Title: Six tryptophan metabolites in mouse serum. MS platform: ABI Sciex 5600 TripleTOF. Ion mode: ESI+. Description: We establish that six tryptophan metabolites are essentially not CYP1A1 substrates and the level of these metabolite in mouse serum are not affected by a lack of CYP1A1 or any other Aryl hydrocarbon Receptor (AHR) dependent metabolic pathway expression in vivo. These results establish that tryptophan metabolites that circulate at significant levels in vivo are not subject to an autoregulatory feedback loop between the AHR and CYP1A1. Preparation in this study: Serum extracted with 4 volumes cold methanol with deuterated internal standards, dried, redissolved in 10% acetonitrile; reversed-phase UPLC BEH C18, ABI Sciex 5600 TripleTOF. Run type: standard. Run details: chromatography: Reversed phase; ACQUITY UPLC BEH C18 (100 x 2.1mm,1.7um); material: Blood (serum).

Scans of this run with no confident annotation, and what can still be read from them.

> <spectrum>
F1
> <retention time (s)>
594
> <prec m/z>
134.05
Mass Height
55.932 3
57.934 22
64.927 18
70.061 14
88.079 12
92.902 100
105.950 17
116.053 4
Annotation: Reads as inorganic or metal-containing ion. Estimated probability 0.80.

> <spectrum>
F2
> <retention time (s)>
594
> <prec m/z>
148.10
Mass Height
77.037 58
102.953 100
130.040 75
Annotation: Reads as inorganic or metal-containing ion. This scan alone may not settle the call. Estimated probability 0.78.

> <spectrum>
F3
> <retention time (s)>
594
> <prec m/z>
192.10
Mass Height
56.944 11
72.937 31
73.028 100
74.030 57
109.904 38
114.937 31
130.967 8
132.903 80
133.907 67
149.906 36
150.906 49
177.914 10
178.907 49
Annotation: Reads as inorganic or metal-containing ion. This scan alone may not settle the call. Estimated probability 0.78.

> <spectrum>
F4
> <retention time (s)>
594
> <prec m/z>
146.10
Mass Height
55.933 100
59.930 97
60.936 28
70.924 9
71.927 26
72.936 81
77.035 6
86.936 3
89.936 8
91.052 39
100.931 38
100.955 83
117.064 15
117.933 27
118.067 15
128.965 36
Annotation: Reads as inorganic or metal-containing ion. Estimated probability 0.80. The spectrum may be mixed.

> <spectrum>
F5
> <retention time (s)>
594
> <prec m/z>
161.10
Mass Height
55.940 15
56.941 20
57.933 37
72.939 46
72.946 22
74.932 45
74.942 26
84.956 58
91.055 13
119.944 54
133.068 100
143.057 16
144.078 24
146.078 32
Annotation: Reads as inorganic or metal-containing ion. This scan alone may not settle the call. Estimated probability 0.78.

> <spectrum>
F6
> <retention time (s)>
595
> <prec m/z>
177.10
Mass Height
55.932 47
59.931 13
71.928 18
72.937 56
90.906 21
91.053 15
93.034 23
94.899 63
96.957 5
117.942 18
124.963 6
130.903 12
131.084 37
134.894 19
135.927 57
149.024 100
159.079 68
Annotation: Reads as inorganic or metal-containing ion. This scan alone may not settle the call. Estimated probability 0.78.

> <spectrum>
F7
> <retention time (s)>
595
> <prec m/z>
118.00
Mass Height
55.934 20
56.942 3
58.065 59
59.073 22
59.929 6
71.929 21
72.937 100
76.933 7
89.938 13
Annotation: Reads as inorganic or metal-containing ion. Estimated probability 0.80.

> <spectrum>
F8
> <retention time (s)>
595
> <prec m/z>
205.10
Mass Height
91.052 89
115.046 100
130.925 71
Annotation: Reads as inorganic or metal-containing ion. This scan alone may not settle the call. Estimated probability 0.78.

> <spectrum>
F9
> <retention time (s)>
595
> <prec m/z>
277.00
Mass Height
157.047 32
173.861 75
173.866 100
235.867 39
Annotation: Reads as inorganic or metal-containing ion. This scan alone may not settle the call. Estimated probability 0.78.

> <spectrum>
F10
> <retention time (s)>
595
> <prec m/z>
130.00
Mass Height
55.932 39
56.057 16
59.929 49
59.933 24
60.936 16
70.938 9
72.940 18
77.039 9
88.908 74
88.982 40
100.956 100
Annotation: Reads as inorganic or metal-containing ion. Estimated probability 0.80.

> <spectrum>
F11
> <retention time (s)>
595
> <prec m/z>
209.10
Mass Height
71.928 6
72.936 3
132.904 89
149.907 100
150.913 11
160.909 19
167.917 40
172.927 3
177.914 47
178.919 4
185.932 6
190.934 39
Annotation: Reads as inorganic or metal-containing ion. Estimated probability 0.80.

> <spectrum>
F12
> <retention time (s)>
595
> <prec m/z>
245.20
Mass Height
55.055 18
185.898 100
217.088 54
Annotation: Reads as inorganic or metal-containing ion. This scan alone may not settle the call. Estimated probability 0.78.

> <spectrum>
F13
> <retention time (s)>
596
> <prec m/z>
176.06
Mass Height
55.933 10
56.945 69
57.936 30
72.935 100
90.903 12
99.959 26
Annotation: Reads as inorganic or metal-containing ion. This scan alone may not settle the call. Estimated probability 0.78.

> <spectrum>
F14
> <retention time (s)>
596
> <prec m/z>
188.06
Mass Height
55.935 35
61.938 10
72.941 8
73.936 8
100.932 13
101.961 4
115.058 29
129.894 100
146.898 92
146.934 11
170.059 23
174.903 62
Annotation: Reads as inorganic or metal-containing ion. Estimated probability 0.80.

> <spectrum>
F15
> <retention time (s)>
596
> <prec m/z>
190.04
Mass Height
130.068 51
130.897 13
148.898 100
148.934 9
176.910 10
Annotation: Reads as inorganic or metal-containing ion. This scan alone may not settle the call. Estimated probability 0.78.

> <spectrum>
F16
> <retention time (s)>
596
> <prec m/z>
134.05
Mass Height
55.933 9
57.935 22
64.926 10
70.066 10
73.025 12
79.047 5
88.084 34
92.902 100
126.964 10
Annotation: Reads as inorganic or metal-containing ion. This scan alone may not settle the call. Estimated probability 0.78.

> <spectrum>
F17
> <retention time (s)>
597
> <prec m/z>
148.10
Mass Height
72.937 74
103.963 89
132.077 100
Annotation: Reads as inorganic or metal-containing ion. This scan alone may not settle the call. Estimated probability 0.78.

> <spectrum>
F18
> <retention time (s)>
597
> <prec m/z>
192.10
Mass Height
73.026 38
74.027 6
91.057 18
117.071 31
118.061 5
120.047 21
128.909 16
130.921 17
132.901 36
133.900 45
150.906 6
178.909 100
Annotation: Reads as inorganic or metal-containing ion. This scan alone may not settle the call. Estimated probability 0.78. The spectrum may be mixed.

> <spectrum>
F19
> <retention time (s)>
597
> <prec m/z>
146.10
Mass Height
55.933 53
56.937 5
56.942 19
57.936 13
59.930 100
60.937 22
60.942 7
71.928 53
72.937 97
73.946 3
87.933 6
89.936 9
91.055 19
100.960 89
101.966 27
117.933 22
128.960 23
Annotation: Reads as inorganic or metal-containing ion. Estimated probability 0.80.
